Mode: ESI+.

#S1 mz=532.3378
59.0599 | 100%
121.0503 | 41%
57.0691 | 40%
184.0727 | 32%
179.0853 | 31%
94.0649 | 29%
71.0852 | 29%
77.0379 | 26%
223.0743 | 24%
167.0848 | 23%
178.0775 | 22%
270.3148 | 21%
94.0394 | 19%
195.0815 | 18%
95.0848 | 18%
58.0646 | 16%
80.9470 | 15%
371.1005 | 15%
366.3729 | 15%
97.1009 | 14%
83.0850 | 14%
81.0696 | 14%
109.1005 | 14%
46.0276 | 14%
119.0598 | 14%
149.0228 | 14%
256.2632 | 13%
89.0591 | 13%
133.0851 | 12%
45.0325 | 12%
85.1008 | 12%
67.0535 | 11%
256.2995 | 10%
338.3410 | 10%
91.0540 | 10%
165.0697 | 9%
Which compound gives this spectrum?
Fragments with one fitting formula: 97.1009 C7H13+, 94.0649 C6H8N+, 91.0540 C7H7+, 85.1008 C6H13+, 81.0696 C6H9+, 71.0852 C5H11+. Elutes at 18.7 min.

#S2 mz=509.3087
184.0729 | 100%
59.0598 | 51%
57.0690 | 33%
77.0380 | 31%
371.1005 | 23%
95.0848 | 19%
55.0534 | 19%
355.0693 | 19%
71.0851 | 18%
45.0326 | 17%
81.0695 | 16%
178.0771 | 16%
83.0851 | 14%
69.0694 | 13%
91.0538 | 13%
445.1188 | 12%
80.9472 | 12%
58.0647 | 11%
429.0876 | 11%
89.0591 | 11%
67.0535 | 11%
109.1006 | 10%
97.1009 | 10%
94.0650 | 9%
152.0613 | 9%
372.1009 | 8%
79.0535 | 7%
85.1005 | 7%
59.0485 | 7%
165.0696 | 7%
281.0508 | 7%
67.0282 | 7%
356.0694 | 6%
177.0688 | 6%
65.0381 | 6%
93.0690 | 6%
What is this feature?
Fragments with one fitting formula: 97.1009 C7H13+, 94.0650 C6H8N+, 83.0851 C6H11+. Elutes at 18.7 min.

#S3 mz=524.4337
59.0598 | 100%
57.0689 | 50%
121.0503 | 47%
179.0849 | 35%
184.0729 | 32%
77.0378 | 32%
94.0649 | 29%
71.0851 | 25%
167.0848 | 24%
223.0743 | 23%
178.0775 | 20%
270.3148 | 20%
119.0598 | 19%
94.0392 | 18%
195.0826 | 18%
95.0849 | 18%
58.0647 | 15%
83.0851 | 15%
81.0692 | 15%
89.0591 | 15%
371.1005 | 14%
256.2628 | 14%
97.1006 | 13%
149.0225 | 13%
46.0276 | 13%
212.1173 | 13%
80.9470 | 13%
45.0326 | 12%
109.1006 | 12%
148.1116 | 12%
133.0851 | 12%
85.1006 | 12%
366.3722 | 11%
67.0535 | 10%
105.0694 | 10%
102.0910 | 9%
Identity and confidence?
Fragments with one fitting formula: 102.0910 C5H12NO+, 94.0649 C6H8N+, 83.0851 C6H11+, 71.0851 C5H11+. Elutes at 18.8 min.

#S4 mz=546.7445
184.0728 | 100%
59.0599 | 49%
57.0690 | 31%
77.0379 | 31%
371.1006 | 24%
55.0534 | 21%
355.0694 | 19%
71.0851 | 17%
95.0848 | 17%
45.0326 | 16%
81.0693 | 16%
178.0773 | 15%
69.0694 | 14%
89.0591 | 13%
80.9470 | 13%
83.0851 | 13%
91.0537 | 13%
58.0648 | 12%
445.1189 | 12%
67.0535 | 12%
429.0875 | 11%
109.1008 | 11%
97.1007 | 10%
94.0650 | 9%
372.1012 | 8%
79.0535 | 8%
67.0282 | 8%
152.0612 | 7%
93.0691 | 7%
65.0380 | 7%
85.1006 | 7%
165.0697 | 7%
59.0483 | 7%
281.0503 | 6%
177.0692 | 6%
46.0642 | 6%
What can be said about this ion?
Fragments with one fitting formula: 94.0650 C6H8N+, 58.0648 C3H8N+. Elutes at 18.8 min.

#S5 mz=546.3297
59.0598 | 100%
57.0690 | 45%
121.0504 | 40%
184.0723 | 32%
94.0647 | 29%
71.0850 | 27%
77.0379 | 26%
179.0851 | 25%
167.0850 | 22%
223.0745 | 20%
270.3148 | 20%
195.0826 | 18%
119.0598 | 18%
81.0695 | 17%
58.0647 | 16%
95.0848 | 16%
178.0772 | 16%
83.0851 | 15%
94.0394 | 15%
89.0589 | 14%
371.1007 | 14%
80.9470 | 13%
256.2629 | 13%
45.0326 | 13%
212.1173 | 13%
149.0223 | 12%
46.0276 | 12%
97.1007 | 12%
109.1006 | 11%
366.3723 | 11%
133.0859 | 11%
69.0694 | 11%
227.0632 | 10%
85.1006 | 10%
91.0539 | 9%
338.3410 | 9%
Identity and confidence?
Fragments with one fitting formula: 94.0647 C6H8N+, 91.0539 C7H7+, 83.0851 C6H11+, 58.0647 C3H8N+. Elutes at 18.8 min.

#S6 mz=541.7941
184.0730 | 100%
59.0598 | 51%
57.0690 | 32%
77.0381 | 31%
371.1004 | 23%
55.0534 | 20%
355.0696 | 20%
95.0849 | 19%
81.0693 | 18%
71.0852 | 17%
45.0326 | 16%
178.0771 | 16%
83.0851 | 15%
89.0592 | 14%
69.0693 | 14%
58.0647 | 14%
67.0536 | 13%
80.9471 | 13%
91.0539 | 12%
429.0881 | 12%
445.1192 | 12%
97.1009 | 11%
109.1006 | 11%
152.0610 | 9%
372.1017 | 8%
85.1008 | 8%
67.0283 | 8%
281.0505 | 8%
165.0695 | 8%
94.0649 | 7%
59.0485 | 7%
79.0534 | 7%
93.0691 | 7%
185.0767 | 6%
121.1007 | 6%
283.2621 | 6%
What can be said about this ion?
Fragments with one fitting formula: 97.1009 C7H13+, 94.0649 C6H8N+, 91.0539 C7H7+, 83.0851 C6H11+, 71.0852 C5H11+, 58.0647 C3H8N+. Elutes at 18.8 min.

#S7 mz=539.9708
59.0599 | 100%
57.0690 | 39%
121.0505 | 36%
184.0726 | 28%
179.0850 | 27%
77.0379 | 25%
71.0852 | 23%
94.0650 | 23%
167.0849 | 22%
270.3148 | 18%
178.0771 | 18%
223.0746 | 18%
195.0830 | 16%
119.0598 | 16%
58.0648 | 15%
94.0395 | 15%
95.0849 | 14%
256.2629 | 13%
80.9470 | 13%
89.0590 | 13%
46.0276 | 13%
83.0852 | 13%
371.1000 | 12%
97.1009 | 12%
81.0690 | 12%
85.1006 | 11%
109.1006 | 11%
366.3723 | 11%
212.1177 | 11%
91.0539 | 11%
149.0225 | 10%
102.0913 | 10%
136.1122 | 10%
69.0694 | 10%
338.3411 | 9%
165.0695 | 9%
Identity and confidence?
Fragments with one fitting formula: 136.1122 C9H14N+, 102.0913 C5H12NO+, 97.1009 C7H13+, 94.0650 C6H8N+, 91.0539 C7H7+, 83.0852 C6H11+, 71.0852 C5H11+, 58.0648 C3H8N+. Elutes at 18.8 min.

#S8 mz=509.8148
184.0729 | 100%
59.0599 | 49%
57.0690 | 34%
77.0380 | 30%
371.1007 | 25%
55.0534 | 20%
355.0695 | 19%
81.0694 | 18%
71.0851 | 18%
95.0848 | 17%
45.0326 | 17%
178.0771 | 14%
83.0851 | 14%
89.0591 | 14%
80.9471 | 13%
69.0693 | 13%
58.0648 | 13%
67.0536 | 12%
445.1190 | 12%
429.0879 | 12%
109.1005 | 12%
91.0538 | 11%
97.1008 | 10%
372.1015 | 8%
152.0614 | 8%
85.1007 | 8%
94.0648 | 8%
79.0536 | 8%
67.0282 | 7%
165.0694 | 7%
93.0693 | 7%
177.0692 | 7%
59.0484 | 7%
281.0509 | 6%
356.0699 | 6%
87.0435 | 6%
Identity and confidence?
Fragments with one fitting formula: 97.1008 C7H13+, 94.0648 C6H8N+, 58.0648 C3H8N+. Elutes at 18.8 min.

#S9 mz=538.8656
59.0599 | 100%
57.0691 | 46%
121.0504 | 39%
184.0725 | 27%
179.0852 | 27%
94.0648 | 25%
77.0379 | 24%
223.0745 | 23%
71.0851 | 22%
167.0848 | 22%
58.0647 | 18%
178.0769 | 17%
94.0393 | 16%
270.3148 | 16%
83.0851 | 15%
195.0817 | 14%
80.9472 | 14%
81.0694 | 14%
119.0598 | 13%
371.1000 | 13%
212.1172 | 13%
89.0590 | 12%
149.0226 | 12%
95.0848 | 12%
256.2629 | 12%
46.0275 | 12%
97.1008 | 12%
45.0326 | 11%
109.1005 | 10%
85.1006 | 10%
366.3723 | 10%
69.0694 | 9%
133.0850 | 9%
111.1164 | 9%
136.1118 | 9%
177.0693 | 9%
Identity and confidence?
Fragments with one fitting formula: 136.1118 C9H14N+, 94.0648 C6H8N+. Elutes at 18.8 min.

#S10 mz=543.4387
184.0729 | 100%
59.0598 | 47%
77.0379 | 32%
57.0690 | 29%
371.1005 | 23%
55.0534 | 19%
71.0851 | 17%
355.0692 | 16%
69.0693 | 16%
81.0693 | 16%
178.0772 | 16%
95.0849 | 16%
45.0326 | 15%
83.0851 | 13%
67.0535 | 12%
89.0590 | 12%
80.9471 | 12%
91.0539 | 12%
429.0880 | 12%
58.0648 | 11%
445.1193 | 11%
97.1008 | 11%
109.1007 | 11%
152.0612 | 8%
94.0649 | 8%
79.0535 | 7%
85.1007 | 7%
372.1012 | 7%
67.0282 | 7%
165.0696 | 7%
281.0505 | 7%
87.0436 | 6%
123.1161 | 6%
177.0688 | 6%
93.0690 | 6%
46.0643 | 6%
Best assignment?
Fragments with one fitting formula: 97.1008 C7H13+, 94.0649 C6H8N+, 91.0539 C7H7+, 83.0851 C6H11+, 71.0851 C5H11+, 58.0648 C3H8N+. Elutes at 18.8 min.

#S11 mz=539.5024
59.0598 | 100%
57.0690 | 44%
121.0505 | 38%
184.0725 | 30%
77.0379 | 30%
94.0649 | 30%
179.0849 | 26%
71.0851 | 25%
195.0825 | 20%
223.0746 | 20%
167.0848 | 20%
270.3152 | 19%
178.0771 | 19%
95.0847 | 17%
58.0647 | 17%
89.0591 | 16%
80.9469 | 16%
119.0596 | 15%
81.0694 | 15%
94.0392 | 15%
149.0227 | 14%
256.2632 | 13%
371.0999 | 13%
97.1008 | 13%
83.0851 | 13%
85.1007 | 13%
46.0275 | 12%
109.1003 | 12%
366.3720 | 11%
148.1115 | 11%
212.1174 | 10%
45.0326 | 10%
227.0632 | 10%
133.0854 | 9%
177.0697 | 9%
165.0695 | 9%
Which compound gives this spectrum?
Fragments with one fitting formula: 97.1008 C7H13+, 94.0649 C6H8N+, 83.0851 C6H11+, 58.0647 C3H8N+. Elutes at 18.8 min.

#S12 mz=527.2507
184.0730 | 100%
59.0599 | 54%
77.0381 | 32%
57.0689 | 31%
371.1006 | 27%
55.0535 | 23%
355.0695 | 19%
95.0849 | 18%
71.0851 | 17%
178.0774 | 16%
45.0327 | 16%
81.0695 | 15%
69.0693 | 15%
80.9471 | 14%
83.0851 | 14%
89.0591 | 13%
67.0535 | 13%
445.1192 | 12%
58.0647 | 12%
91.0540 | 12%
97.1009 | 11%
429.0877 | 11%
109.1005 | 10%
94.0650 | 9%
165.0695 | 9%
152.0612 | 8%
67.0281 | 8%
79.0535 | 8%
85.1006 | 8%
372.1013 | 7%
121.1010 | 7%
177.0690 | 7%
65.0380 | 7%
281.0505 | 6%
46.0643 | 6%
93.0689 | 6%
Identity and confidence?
Fragments with one fitting formula: 121.1010 C9H13+, 97.1009 C7H13+, 94.0650 C6H8N+, 91.0540 C7H7+, 83.0851 C6H11+, 58.0647 C3H8N+. Elutes at 18.8 min.

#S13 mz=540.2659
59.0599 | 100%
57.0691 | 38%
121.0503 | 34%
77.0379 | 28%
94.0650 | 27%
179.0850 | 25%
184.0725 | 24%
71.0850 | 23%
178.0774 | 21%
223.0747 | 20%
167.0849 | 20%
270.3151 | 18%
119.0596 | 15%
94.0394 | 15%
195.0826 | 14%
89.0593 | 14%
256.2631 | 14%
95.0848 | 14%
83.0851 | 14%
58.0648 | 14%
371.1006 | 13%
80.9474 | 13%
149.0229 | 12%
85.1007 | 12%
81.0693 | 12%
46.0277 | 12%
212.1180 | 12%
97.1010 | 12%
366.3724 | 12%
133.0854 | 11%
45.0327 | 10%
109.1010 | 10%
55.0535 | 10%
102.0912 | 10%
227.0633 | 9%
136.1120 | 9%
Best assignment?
Fragments with one fitting formula: 136.1120 C9H14N+, 109.1010 C8H13+, 102.0912 C5H12NO+, 97.1010 C7H13+, 94.0650 C6H8N+, 89.0593 C4H9O2+, 58.0648 C3H8N+. Elutes at 18.8 min.

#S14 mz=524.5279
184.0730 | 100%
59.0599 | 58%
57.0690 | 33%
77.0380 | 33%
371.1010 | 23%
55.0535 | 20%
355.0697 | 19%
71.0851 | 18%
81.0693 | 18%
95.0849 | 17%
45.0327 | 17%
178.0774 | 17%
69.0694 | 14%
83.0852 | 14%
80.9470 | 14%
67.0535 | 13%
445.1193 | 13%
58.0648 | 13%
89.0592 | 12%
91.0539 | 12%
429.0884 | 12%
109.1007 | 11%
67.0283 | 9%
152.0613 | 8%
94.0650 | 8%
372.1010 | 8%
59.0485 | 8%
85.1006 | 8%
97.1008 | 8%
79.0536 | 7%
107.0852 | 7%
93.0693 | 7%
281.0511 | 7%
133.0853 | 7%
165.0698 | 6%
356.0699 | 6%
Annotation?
Fragments with one fitting formula: 107.0852 C8H11+, 97.1008 C7H13+, 94.0650 C6H8N+, 91.0539 C7H7+, 83.0852 C6H11+, 71.0851 C5H11+, 58.0648 C3H8N+. Elutes at 18.8 min.

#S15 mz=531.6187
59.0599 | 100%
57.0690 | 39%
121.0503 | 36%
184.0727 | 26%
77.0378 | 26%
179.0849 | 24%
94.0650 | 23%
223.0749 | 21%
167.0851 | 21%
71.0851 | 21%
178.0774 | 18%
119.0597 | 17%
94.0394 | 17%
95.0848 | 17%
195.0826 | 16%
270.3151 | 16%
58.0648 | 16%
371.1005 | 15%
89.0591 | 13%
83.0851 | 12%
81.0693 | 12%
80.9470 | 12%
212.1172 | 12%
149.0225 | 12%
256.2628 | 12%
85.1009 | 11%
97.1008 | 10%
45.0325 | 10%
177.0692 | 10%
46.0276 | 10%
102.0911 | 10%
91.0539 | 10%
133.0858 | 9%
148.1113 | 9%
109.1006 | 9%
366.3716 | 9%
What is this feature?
Fragments with one fitting formula: 102.0911 C5H12NO+, 97.1008 C7H13+, 94.0650 C6H8N+, 91.0539 C7H7+, 85.1009 C6H13+, 83.0851 C6H11+, 71.0851 C5H11+, 58.0648 C3H8N+. Elutes at 18.8 min.

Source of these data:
Source given for the study: Water
Study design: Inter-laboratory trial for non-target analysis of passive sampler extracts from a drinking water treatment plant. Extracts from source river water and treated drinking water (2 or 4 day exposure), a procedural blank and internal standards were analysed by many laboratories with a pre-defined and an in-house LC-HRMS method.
Sample: method: pre-defined method, reversed-phase LC-HRMS; material: river water passive sampler extract
Keywords: Network
Accession: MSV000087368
